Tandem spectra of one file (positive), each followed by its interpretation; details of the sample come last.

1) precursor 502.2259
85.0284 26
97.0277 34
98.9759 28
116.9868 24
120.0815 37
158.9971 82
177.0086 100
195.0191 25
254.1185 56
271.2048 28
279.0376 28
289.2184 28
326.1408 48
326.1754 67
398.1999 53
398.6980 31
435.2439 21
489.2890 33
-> Low-mass fragments fit 85.0284 C4H5O2+. Elutes at 4.3 min.

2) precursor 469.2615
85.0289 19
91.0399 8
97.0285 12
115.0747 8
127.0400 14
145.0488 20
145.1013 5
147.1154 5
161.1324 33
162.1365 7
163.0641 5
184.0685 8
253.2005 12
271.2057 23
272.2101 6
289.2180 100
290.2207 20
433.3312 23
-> Low-mass fragments fit 161.1324 C12H17+, 145.1013 C11H13+, 97.0285 C5H5O2+, 85.0289 C4H5O2+. Elutes at 4.3 min.

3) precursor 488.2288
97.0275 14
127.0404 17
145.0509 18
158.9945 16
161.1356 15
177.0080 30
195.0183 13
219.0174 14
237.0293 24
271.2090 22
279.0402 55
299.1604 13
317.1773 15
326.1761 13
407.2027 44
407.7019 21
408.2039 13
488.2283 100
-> Neutral losses: C6H10O5 to 326.1761. Low-mass fragments fit 145.0509 C7H5N4+. Elutes at 4.3 min.

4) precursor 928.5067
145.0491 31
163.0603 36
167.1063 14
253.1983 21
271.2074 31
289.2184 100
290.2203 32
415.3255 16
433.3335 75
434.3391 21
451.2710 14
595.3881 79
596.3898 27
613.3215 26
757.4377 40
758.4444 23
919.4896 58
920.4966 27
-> Best ion formula, uncertain: C45H68N9O12+. What was isolated is the M+2 isotope of that ion. Elutes at 4.3 min.

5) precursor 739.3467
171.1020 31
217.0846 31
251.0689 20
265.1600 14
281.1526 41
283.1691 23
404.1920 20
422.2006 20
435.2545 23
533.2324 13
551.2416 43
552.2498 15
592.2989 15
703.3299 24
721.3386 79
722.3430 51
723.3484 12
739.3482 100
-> Low-mass fragments fit 171.1020 C9H15O3+. Elutes at 4.3 min.

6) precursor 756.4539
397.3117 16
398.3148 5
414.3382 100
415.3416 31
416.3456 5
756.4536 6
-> Likely formula C39H65NO13 ([M+H]+, ion C39H66NO13+). Elutes at 4.4 min.
Fragment ions: 397.3117: C27H41O2+; 414.3382: C27H44NO2+; 756.4536: C39H66NO13+ precursor

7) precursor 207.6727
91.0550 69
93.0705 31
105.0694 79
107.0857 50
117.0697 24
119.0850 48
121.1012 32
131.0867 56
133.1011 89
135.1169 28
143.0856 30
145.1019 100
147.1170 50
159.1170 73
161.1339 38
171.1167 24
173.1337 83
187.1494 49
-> Not annotated. Elutes at 4.4 min.

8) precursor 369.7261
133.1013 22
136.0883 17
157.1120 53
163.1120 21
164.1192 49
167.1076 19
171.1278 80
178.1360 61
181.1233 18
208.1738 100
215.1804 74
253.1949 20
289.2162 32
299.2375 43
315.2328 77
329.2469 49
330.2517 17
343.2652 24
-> Low-mass fragments fit 163.1120 C11H15O+, 133.1013 C10H13+. Elutes at 4.4 min.

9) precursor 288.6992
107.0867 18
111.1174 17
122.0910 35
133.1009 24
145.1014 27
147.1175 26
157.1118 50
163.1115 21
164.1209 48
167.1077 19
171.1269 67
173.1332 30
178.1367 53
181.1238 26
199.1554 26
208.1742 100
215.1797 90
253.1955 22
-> No confident match or formula. Elutes at 4.4 min.

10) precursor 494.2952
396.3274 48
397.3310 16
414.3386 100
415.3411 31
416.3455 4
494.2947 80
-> Likely formula C27H43NO5S ([M+H]+, ion C27H44NO5S+). Elutes at 4.4 min.

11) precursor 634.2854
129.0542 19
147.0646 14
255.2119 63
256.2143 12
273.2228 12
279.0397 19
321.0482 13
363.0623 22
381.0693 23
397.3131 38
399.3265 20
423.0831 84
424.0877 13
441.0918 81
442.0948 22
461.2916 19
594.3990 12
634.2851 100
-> No annotation. Elutes at 4.5 min.

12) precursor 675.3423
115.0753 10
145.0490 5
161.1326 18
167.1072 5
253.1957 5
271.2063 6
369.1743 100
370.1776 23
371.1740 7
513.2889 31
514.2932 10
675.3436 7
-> Neutral losses: C6H10O5 to 513.2889. Low-mass fragments fit 161.1326 C12H17+, 115.0753 C6H11O2+. Elutes at 4.5 min.

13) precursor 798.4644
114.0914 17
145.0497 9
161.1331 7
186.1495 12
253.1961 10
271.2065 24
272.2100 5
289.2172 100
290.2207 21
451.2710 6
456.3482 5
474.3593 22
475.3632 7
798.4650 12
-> Likely formula C41H67NO14 ([M+H]+, ion C41H68NO14+). Elutes at 4.6 min.
Fragment ions: 114.0914: C6H12NO+; 145.0497: C6H9O4+; 161.1331: C12H17+; 186.1495: C10H20NO2+; 253.1961: C19H25+; 271.2065: C19H27O+; 289.2172: C19H29O2+; 451.2710: C25H39O7+; 456.3482: C29H46NO3+; 474.3593: C29H48NO4+; 798.4650: C41H68NO14+ precursor

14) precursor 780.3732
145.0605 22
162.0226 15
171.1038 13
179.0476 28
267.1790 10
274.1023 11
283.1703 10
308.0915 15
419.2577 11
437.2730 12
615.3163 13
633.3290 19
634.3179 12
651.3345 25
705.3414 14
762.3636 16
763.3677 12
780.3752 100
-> Neutral losses: H2O to 762.3636, C2H5NO2 to 705.3414. Low-mass fragments fit 145.0605 C5H9N2O3+. Elutes at 4.6 min.

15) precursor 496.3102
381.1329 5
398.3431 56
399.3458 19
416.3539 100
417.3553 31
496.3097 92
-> Best ion formula, uncertain: C27H46NO5S+. Elutes at 4.6 min.
Structure candidates for C27H45NO5S [M+H]+, most likely first: CC(C)CCCC(C)C1CCC2C3CC(=NO)C4=CC(OS(=O)(=O)O)CCC4(C)C3CCC12C: 0.10; CC1CCC2C(C)C3CCC4C(CC5C4CC(O)C4CC(OS(=O)(=O)O)CCC45C)C3CN2C1 (in silico): 0.05; not listed: 0.85
Fragment ions: 398.3431: C27H44NO+; 416.3539: C27H46NO2+; 496.3097: C27H46NO5S+ precursor

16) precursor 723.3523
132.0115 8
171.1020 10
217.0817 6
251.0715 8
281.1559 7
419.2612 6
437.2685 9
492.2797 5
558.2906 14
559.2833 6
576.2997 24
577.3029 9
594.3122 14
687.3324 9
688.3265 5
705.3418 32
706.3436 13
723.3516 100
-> Neutral losses: H2O to 705.3418. Low-mass fragments fit 171.1020 C9H15O3+. Ranked ion formulas (unconfirmed): C42H51ClF3N2O3+ (94% of fragment height); C41H51F3N2O4P+ (94% of fragment height). Elutes at 4.6 min.

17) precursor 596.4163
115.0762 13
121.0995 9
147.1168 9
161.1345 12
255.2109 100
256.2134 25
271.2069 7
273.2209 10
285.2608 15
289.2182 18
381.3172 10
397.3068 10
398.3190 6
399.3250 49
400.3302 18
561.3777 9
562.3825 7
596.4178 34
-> Likely formula C33H54O8 ([M+NH4]+, ion C33H58NO8+). Elutes at 4.7 min.
Structure candidates for C33H54O8 [M+NH4]+, most likely first: Timosaponin a1, CC1CCC2(OC1)OC1CC3C4CCC5CC(OC6OC(CO)C(O)C(O)C6O)CCC5(C)C4CCC3(C)C1C2C: 0.30; CC1CCC2(OC1)OC1CC3C4CCC5CC(OC6C(CO)OC(O)C(O)C6O)CCC5(C)C4CCC3(C)C1C2C: 0.20; CC1CCC2(OC1)OC1CC3C4CCC5CC(OC(O)C(O)=C(O)C(O)CCO)CCC5(C)C4CCC3(C)C1C2C: 0.04; not listed: 0.46
Fragment ions: 115.0762: C6H11O2+; 147.1168: C11H15+; 255.2109: C19H27+; 273.2209: C19H29O+; 399.3250: C27H43O2+; 561.3777: C33H53O7+; 596.4178: C33H58NO8+ precursor

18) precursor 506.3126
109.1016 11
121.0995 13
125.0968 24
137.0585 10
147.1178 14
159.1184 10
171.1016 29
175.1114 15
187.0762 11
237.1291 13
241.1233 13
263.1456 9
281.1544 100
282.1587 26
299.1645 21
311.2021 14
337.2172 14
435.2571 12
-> Likely formula C28H40O7 ([M+NH4]+, ion C28H44NO7+). Elutes at 4.7 min.

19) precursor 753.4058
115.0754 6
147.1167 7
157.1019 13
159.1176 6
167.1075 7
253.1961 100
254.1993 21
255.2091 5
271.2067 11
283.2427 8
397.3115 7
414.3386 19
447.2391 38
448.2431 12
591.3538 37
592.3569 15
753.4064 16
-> Likely formula C39H60O14 ([M+H]+, ion C39H61O14+). Elutes at 4.7 min.
Fragment ions: 115.0754: C6H11O2+; 147.1167: C11H15+; 157.1019: C12H13+; 159.1176: C12H15+; 167.1075: C10H15O2+; 253.1961: C19H25+; 271.2067: C19H27O+; 283.2427: C21H31+; 397.3115: C27H41O2+; 447.2391: C25H35O7+; 591.3538: C33H51O9+; 753.4064: C39H61O14+ precursor

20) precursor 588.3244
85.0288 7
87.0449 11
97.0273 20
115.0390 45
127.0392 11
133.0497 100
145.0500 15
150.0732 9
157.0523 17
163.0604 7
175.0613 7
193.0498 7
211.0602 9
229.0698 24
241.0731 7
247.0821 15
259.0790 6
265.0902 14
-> Low-mass fragments fit 133.0497 C5H9O4+, 127.0392 C6H7O3+, 115.0390 C5H7O3+, 85.0288 C4H5O2+. Elutes at 4.7 min.

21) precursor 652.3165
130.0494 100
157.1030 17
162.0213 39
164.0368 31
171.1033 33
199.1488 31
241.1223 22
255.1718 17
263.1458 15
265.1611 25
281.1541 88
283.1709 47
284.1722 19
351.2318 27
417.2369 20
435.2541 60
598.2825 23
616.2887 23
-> Likely formula C33H49NO10S ([M+H]+, ion C33H50NO10S+). Elutes at 4.7 min.
Fragment ions: 130.0494: C5H8NO3+; 162.0213: C5H8NO3S+; 164.0368: C5H10NO3S+; 171.1033: C12H13N+•; 199.1488: C15H19+; 241.1223: C16H17O2+; 263.1458: C16H23OS+; 265.1611: C16H25OS+; 281.1541: C19H21O2+; 351.2318: C24H31O2+; 417.2369: C20H35NO8+•; 435.2541: C28H35O4+; 598.2825: C33H44NO7S+

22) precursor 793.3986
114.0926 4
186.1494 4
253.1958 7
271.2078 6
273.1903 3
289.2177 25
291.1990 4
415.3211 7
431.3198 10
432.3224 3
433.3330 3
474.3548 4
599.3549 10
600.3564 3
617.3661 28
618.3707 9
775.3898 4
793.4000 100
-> Best ion formula, uncertain: C39H62NaO15+. Elutes at 4.8 min.

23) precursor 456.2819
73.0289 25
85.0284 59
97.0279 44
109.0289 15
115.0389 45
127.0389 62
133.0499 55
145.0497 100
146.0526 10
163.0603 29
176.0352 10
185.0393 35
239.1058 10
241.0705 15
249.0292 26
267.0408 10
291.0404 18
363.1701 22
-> [M+NH4]+ of C20H38O10; a weak lead is CCCCCCCCOC1OC(COC2OC(C)C(O)C(O)C2O)C(O)C(O)C1O or something close to it. Elutes at 4.8 min.
Fragment ions: 73.0289: C3H5O2+; 85.0284: C4H5O2+; 97.0279: C5H5O2+; 109.0289: C6H5O2+; 115.0389: C5H7O3+; 127.0389: C6H7O3+; 133.0499: C5H9O4+; 145.0497: C6H9O4+; 163.0603: C6H11O5+; 239.1058: C16H15O2+; 241.0705: C11H13O6+

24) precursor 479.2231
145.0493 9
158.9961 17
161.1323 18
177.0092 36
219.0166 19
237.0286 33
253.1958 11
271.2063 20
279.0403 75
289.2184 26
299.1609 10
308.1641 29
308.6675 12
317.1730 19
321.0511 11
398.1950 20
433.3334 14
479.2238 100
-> Low-mass fragments fit 161.1323 C12H17+. Elutes at 4.8 min.

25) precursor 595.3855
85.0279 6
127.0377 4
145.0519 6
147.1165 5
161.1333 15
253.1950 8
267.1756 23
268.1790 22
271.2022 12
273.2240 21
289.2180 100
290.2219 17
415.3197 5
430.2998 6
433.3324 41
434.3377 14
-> Neutral losses: C6H10O5 to 433.3324. Low-mass fragments fit 85.0279 C4H5O2+. Elutes at 4.9 min.

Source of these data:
Source given for the study: food metagenome
Instrument: maXis
Method: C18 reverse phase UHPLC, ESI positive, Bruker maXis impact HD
Extract: ethanol-water (19:1)
Food category: food_source_plant
Setting: solid material, frozen
Material: Tomatoes_green_raw
Study: GFOP - Food - Beverage - Data set 1
MassIVE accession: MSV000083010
